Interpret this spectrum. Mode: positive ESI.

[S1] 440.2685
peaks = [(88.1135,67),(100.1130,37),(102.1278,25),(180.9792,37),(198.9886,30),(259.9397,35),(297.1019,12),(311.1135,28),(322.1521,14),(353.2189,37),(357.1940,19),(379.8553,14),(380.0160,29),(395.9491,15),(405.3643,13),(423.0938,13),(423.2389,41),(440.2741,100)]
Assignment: Small ions: 102.1278 C6H16N+, 100.1130 C6H14N+. Observed at 944 s.

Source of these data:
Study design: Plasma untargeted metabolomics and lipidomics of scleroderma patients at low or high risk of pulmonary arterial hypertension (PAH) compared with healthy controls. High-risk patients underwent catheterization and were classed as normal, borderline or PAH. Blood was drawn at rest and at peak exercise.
This injection: run type: pooled QC; method: reversed-phase LC-MS, positive mode, QTOF
Study: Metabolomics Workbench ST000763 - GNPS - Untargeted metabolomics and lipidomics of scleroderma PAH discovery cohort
